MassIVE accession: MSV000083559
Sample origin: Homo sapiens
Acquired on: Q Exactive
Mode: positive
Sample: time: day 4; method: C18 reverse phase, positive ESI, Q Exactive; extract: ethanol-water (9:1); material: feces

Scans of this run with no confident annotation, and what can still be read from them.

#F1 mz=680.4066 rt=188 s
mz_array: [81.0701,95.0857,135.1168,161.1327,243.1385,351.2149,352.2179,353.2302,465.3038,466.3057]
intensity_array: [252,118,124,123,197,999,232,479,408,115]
Low-mass fragments fit 161.1327 C12H17+, 135.1168 C10H15+, 95.0857 C7H11+, 81.0701 C6H9+. Formula: undetermined. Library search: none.

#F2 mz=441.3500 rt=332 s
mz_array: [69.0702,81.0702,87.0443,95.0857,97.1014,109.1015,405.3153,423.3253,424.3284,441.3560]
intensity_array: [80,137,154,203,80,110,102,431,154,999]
Low-mass fragments fit 109.1015 C8H13+, 97.1014 C7H13+, 95.0857 C7H11+, 87.0443 C4H7O2+, 81.0702 C6H9+, 69.0702 C5H9+. Formula: undetermined. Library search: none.

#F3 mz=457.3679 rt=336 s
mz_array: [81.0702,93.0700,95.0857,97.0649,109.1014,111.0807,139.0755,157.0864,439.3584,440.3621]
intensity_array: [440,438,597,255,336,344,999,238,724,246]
Losses from the precursor: H2O to 439.3584. Composition C30H49O3+; not identified further. This scan alone may not settle the call. (p = 0.98)

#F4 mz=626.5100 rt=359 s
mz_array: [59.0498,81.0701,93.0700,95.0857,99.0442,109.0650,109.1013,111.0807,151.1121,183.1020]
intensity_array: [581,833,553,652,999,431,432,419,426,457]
Low-mass fragments fit 109.1013 C8H13+, 95.0857 C7H11+, 93.0700 C7H9+, 81.0701 C6H9+, 59.0498 C3H7O+. Ranked ion formulas (unconfirmed): C40H68NO4+ (100% of fragment height). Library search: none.

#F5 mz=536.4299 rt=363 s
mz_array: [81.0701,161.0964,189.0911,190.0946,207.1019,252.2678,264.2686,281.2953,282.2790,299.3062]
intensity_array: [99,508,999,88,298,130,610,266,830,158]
Low-mass fragments fit 81.0701 C6H9+. Formula: undetermined. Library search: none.

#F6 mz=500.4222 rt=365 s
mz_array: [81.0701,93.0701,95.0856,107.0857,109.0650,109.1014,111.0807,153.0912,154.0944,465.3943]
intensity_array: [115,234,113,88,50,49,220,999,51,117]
Low-mass fragments fit 107.0857 C8H11+, 95.0856 C7H11+, 93.0701 C7H9+, 81.0701 C6H9+. Ranked ion formulas (unconfirmed): C31H54N3O2+ (81% of fragment height). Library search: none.

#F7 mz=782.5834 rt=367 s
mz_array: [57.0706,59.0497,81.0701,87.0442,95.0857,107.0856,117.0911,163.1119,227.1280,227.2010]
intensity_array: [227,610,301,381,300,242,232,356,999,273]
Low-mass fragments fit 107.0856 C8H11+, 95.0857 C7H11+, 87.0442 C4H7O2+, 81.0701 C6H9+, 59.0497 C3H7O+, 57.0706 C4H9+. Formula: undetermined. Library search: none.

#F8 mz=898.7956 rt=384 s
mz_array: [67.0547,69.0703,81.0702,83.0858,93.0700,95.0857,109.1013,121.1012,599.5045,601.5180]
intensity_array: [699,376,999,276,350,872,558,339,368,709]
Low-mass fragments fit 121.1012 C9H13+, 109.1013 C8H13+, 95.0857 C7H11+, 93.0700 C7H9+, 83.0858 C6H11+, 81.0702 C6H9+, 69.0703 C5H9+, 67.0547 C5H7+. Formula: undetermined. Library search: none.
